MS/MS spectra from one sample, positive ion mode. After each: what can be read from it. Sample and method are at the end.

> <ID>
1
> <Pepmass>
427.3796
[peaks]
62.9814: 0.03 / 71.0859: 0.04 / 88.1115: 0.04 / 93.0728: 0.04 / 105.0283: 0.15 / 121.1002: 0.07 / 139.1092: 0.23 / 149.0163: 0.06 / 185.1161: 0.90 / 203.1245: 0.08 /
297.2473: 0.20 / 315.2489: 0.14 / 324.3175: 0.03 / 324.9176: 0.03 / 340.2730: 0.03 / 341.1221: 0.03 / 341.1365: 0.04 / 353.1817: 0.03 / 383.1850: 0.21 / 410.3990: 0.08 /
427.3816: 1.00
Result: Ranked ion formulas (unconfirmed): C26H51O4+ (23% of fragment height). Eluted at 5.8 min.

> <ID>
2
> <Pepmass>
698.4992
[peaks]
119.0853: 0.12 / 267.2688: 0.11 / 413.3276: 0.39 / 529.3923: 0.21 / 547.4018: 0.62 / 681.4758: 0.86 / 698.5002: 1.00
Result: Ion formula probably C42H68NO7+. Estimated probability 0.64. Eluted at 5.9 min.
Peaks:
  m/z 698.5002 C42H68NO7+ precursor
  m/z 681.4758 C42H65O7+ (loss of NH3)
  m/z 267.2688 C18H35O+
  m/z 119.0853 C9H11+

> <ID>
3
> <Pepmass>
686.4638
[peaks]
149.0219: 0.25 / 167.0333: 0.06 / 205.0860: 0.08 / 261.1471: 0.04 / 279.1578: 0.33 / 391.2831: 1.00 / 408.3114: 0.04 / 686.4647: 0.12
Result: Ranked ion formulas (unconfirmed): C40H64NO8+ (100% of fragment height). Eluted at 6.0 min.

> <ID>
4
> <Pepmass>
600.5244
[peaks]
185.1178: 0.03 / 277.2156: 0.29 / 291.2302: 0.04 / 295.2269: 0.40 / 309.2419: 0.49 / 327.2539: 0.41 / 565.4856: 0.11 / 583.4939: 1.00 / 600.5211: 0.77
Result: Likely formula C35H66O6 ([M+NH4]+, ion C35H70NO6+). Estimated probability 0.74. Eluted at 6.1 min.
Peaks:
  m/z 600.5211 C35H70NO6+ precursor
  m/z 583.4939 C35H67O6+ (loss of NH3)
  m/z 565.4856 C35H65O5+ (loss of H2O + NH3)
  m/z 327.2539 C19H35O4+
  m/z 309.2419 C19H33O3+
  m/z 295.2269 C18H31O3+
  m/z 277.2156 C18H29O2+

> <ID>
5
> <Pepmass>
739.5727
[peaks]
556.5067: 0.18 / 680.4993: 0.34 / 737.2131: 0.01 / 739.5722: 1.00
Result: Likely formula C40H81N2O6P ([M+Na]+, ion C40H81N2NaO6P+). Likely class: Sphingolipids. Estimated probability 0.89. Eluted at 6.2 min.
Peaks:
  m/z 739.5722 C40H81N2NaO6P+ precursor
  m/z 680.4993 C37H72NNaO6P+ (loss of C3H9N)

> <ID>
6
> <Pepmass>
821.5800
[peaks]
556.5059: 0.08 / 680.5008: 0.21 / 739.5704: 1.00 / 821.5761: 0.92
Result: A weak lead: PC 38:7, C46H78NO8P, [M+NH4]+. This scan alone may not settle the call. Estimated probability 0.68. Eluted at 6.2 min.
Peaks:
  m/z 821.5761 C46H82N2O8P+ precursor
  m/z 739.5704 C42H80N2O6P+ (loss of C4H2O2)
  m/z 680.5008 C39H71NO6P+
  m/z 556.5059 C37H66NO2+

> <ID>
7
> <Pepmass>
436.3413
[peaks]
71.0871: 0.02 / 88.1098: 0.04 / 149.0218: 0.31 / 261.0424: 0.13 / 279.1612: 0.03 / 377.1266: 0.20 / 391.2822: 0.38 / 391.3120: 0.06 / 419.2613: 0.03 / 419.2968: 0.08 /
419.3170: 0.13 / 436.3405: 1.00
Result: Likely formula C26H42O4 ([M+NH4]+, ion C26H46NO4+). This scan alone may not settle the call. Estimated probability 0.79. Eluted at 6.5 min.
Peaks:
  m/z 436.3405 C26H46NO4+ precursor
  m/z 419.3170 C26H43O4+ (loss of NH3)
  m/z 391.2822 C24H39O4+ (loss of C2H7N)
  m/z 149.0218 C8H5O3+

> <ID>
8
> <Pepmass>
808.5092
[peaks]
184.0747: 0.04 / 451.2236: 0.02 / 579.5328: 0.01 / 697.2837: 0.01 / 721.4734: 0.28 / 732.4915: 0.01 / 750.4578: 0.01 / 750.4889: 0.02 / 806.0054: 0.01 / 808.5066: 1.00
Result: Ion formula probably C42H76NNaO10P+. This ion alone may not settle the call. Estimated probability 0.80. Eluted at 6.5 min.
Peaks:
  m/z 808.5066 C42H76NNaO10P+ precursor
  m/z 184.0747 C12H10NO+

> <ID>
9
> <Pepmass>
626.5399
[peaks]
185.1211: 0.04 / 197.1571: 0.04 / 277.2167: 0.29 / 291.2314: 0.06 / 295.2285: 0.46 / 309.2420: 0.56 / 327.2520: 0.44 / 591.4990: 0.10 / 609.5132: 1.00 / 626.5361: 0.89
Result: Neutral losses: NH3 to 609.5132, H2O + NH3 to 591.4990. Eluted at 6.5 min.

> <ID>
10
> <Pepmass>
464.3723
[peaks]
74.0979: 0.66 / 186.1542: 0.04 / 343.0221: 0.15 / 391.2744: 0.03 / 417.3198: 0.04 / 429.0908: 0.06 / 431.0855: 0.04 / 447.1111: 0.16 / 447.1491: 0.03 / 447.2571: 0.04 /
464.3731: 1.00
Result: Ion formula probably C28H50NO4+. This scan alone may not settle the call. Eluted at 6.6 min.

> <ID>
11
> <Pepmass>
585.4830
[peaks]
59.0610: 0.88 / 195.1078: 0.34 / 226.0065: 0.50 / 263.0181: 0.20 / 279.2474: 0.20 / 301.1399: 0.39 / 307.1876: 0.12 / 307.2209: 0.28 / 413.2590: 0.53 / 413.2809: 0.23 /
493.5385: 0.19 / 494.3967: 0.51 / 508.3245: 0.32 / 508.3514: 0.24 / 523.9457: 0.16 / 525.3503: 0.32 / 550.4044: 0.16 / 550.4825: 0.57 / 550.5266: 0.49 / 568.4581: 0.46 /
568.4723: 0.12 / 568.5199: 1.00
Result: Composition C33H65N2O6+; not identified further. This ion alone may not settle the call. Eluted at 6.7 min.

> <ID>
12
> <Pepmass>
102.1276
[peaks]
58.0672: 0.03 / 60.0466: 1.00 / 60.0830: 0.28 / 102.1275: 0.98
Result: Ion formula probably C6H16N+. Much of the strong signal is not assigned to this ion. Eluted at 7.0 min.

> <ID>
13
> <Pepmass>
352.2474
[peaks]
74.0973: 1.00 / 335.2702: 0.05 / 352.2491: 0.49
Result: Composition C20H34NO4+; not identified further. This scan alone may not settle the call. Estimated probability 0.90. Eluted at 7.0 min.
Peaks:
  m/z 352.2491 C20H34NO4+ precursor
  m/z 74.0973 C4H12N+

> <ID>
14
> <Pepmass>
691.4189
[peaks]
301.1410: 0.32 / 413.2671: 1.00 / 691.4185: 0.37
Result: Ion formula probably C40H60NaO8+. This scan alone may not settle the call. Estimated probability 0.70. Eluted at 7.1 min.

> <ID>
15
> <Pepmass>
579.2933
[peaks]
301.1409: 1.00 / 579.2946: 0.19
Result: Ion formula probably C32H44NaO8+. This scan alone may not settle the call. Estimated probability 0.80. Eluted at 7.1 min.

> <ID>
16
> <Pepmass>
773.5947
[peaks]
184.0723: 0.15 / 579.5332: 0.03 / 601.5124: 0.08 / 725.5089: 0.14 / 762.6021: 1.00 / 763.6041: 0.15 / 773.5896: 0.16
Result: Ion formula probably C45H82NaO8+. This ion alone may not settle the call. Much of the strong signal is not assigned to this ion. Eluted at 7.1 min.

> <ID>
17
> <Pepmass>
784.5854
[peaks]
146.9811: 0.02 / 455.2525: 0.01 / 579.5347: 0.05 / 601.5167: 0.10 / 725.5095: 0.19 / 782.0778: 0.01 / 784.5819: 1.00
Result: Ion formula probably C42H84NNaO8P+. Estimated probability 0.63. Eluted at 7.1 min.
Peaks:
  m/z 784.5819 C42H84NNaO8P+ precursor
  m/z 725.5095 C39H75NaO8P+ (loss of C3H9N)
  m/z 146.9811 C2H5NaO4P+

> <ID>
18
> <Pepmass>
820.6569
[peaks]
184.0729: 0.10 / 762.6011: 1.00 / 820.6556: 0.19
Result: Ion formula probably C47H92NNaO6P+. This ion alone may not settle the call. Much of the strong signal is not assigned to this ion. Eluted at 7.2 min.

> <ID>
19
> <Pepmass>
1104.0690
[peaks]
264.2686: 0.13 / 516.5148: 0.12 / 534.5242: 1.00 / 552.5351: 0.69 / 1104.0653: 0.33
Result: Ion formula probably C70H139N2O6+. Much of the strong signal is not assigned to this ion. Eluted at 7.2 min.

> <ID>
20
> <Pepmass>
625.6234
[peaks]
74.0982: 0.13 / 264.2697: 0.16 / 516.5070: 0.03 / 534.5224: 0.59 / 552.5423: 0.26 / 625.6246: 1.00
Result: Ranked ion formulas (unconfirmed): C39H81N2O3+ (40% of fragment height). Eluted at 7.3 min.

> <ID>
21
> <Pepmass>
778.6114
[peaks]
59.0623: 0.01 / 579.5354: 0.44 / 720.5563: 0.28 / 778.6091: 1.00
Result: A weak lead: HexCer 38:1;O2, C44H85NO8, [M+Na]+. This ion alone may not settle the call. Estimated probability 0.50. Eluted at 7.4 min.

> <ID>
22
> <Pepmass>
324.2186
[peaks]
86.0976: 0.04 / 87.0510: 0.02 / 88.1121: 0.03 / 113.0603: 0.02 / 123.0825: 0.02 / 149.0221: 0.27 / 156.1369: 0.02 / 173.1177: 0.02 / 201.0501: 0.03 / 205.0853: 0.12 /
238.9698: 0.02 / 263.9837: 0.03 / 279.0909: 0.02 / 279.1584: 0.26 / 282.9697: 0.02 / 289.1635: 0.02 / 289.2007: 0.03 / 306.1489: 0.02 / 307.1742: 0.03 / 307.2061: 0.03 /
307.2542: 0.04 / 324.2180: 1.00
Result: Ion formula probably C18H30NO4+. This scan alone may not settle the call. Estimated probability 0.88. Eluted at 7.4 min.
Peaks:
  m/z 324.2180 C18H30NO4+ precursor
  m/z 279.1584 C16H23O4+ (loss of C2H7N)
  m/z 173.1177 C9H17O3+
  m/z 156.1369 C9H18NO+
  m/z 149.0221 C8H5O3+
  m/z 113.0603 C6H9O2+
  m/z 88.1121 C5H14N+

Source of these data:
Sample origin: Mus musculus
Run details: strain: C57BL/6; material: lipid standards; run type: standard
Title: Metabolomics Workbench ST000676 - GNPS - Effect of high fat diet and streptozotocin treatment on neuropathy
